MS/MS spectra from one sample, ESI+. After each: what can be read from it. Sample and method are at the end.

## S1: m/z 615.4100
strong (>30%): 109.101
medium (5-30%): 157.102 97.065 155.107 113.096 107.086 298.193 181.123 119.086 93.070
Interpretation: Low-mass fragments fit 157.102 C12H13+, 109.101 C8H13+, 97.065 C6H9O+. Tentative formulas, best first: C33H59O10+, score 0.49. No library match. Retention time: 10.6 min.

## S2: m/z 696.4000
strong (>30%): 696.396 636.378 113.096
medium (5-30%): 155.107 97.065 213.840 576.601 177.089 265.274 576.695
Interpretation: Mass differences fit C2H4O2 to 636.378. Low-mass fragments fit 155.107 C9H15O2+, 113.096 C7H13O+, 97.065 C6H9O+. Formula: undetermined. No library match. Retention time: 11.0 min.

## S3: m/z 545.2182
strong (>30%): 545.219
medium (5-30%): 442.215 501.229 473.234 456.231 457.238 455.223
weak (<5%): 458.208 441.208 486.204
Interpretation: Mass differences fit CO2 to 501.229. Formula: undetermined. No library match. Retention time: 11.3 min.

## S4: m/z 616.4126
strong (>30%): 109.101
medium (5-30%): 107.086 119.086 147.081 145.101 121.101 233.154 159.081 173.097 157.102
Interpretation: Low-mass fragments fit 119.086 C9H11+, 109.101 C8H13+, 107.086 C8H11+. Formula: undetermined. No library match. Retention time: 10.6 min.

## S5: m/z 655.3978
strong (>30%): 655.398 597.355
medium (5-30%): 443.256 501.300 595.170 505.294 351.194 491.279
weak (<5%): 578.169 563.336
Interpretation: Fragments: 597.355 C37H50NaO5+, 501.300 C33H41O4+, 491.279 C31H39O5+, 443.256 C28H36NaO3+, 351.194 C21H28NaO3+. C40H56NaO6+; most likely C40H56O6 as [M+Na]+. No structure assigned. Estimated probability 0.84. Retention time: 10.6 min.

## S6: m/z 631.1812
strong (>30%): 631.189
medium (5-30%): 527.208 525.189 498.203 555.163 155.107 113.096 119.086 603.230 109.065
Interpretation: Low-mass fragments fit 155.107 C9H15O2+, 119.086 C9H11+, 113.096 C7H13O+. Formula: undetermined. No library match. Retention time: 10.8 min.

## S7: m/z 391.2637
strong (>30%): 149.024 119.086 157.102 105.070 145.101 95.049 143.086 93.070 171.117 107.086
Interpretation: Low-mass fragments fit 157.102 C12H13+, 119.086 C9H11+, 105.070 C8H9+. Formula: undetermined. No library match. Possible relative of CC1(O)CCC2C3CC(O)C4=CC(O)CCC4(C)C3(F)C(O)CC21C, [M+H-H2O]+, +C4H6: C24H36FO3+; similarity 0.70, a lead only. Retention time: 10.8 min.

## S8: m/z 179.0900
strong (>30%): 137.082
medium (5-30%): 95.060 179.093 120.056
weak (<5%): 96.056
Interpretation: Low-mass fragments fit 137.082 C6H9N4+, 95.060 C5H7N2+. Formula: undetermined. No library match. Retention time: 11.1 min.

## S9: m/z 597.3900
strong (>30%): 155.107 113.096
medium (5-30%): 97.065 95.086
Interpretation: Low-mass fragments fit 155.107 C9H15O2+, 113.096 C7H13O+, 97.065 C6H9O+. Formula: undetermined. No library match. Retention time: 11.2 min.

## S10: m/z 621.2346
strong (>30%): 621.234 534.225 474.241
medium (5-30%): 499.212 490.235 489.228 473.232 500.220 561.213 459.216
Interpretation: Mass differences fit C2H4O2 to 561.213. Formula: undetermined. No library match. Retention time: 11.2 min.

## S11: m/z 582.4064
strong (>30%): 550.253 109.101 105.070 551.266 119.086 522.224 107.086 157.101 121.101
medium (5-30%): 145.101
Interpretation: Low-mass fragments fit 119.086 C9H11+, 109.101 C8H13+, 105.070 C8H9+. Formula: undetermined. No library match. Retention time: 11.1 min.

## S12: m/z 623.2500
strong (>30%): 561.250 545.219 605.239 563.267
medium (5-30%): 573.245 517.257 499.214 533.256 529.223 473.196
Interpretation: Mass differences fit H2O to 605.239. Tentative formulas, best first: C35H35N4O7+, score 0.17. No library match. Retention time: 10.9 min.

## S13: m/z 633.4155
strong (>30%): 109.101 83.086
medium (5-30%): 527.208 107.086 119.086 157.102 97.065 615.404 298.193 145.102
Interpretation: Mass differences fit H2O to 615.404. Fragments: 157.102 C12H13+, 119.086 C9H11+, 109.101 C8H13+, 107.086 C8H11+, 97.065 C6H9O+, 83.086 C6H11+. [M+H]+ of C40H56O6; a weak lead is 19'-Hydroxyfucoxanthinol, CC(C=CC=C(C=C=C1C(C)(C)CC(O)CC1(C)O)CO)=CC=CC=C(C)C=CC=C(C)C(=O)CC12OC1(C)CC(O)CC2(C)C or something close to it. Likely class: Prenol lipids. Estimated probability 0.50. Retention time: 10.6 min.

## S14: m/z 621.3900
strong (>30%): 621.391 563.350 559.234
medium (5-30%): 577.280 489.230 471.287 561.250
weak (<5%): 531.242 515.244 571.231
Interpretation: Ion formula probably C40H54NaO4+. This ion alone may not settle the call. Retention time: 11.0 min.

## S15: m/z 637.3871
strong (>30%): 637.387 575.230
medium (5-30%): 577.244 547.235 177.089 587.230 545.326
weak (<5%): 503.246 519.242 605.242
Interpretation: Ion formula probably C40H54NaO5+. This ion alone may not settle the call. Retention time: 10.7 min.

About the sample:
Source given for the study: environmental samples
Acquired on: Q Exactive
Material: seawater dissolved organic matter
Extract: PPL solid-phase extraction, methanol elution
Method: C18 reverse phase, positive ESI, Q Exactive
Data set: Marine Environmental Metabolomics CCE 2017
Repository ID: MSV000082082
